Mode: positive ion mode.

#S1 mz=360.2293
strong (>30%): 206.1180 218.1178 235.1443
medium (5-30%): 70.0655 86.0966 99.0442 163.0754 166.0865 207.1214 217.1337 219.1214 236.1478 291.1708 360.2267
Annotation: Best ion formula, uncertain: C20H30N3O3+. Eluted at 3.0 min.
Annotated peaks: 70.0655: C4H8N+; 86.0966: C5H12N+; 99.0442: C5H7O2+; 163.0754: C10H11O2+; 166.0865: C9H12NO2+; 206.1180: C12H16NO2+; 217.1337: C13H17N2O+; 218.1178: C13H16NO2+; 235.1443: C13H19N2O2+; 291.1708: C16H23N2O3+; 360.2267: C20H30N3O3+ (precursor)

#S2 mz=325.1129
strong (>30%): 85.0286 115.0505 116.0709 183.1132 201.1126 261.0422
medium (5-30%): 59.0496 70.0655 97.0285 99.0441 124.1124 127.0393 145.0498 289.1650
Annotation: Neutral losses: C6H12O6 to 145.0498. By mass alone: 145.0498 C6H9O4+, 127.0393 C6H7O3+, 124.1124 C8H14N+, 116.0709 C5H10NO2+, 115.0505 C4H7N2O2+, 99.0441 C5H7O2+, 97.0285 C5H5O2+, 85.0286 C4H5O2+, 70.0655 C4H8N+, 59.0496 C3H7O+. No formula scored well. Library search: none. Eluted at 3.1 min.

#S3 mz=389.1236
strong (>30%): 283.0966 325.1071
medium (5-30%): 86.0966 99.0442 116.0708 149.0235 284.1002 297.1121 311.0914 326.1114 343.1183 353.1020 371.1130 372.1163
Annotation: Neutral losses: H2O to 371.1130, 2 H2O to 353.1020, CH2O2 to 343.1183, CH2O2 + H2O to 325.1071. By mass alone: 116.0708 C5H10NO2+, 99.0442 C5H7O2+, 86.0966 C5H12N+. No formula scored well. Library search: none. Eluted at 3.1 min.

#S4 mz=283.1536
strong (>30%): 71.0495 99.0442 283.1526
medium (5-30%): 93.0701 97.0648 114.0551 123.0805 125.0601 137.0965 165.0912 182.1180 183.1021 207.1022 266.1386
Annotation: Neutral losses: C6H10O4 to 137.0965. By mass alone: 137.0965 C9H13O+, 125.0601 C7H9O2+, 123.0805 C8H11O+, 99.0442 C5H7O2+, 97.0648 C6H9O+, 93.0701 C7H9+, 71.0495 C4H7O+. No formula scored well. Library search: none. Eluted at 3.0 min.

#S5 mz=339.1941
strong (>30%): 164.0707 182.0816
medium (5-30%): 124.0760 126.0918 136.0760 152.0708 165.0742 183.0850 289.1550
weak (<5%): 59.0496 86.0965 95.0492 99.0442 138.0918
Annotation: By mass alone: 136.0760 C8H10NO+, 126.0918 C7H12NO+, 124.0760 C7H10NO+. No formula scored well. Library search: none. Eluted at 3.1 min.

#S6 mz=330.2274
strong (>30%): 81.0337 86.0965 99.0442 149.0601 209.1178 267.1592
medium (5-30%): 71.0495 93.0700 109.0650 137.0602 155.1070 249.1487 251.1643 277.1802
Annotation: Best ion formula, uncertain: C17H32NO5+. Eluted at 3.0 min.
Annotated peaks: 71.0495: C4H7O+; 81.0337: C5H5O+; 93.0700: C7H9+; 99.0442: C5H7O2+; 109.0650: C7H9O+; 137.0602: C8H9O2+; 149.0601: C9H9O2+; 155.1070: C9H15O2+; 249.1487: C15H21O3+; 251.1643: C15H23O3+; 267.1592: C15H23O4+; 277.1802: C17H25O3+

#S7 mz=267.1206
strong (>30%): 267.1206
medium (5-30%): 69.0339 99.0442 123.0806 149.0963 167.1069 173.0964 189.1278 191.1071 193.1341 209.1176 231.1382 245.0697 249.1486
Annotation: C12H20NaO5+; most likely C12H20O5 as [M+Na]+. No structure assigned. Eluted at 3.1 min.
Annotated peaks: 69.0339: C4H5O+; 99.0442: C5H7O2+; 123.0806: C8H11O+; 149.0963: C10H13O+; 167.1069: C10H15O2+; 173.0964: C12H13O+; 191.1071: C12H15O2+; 209.1176: C12H17O3+; 267.1206: C12H20NaO5+ (precursor)

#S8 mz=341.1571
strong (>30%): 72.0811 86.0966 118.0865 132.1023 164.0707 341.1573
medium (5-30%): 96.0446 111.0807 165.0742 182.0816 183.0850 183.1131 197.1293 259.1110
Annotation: By mass alone: 132.1023 C6H14NO2+, 118.0865 C5H12NO2+, 111.0807 C7H11O+, 96.0446 C5H6NO+, 86.0966 C5H12N+, 72.0811 C4H10N+. No formula scored well. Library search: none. Eluted at 3.1 min.

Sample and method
Sample origin: Homo sapiens
Instrument: Q Exactive
Study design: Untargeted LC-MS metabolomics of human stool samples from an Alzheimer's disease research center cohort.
Material: stool
Title: U19 Stanford ADRC Samples
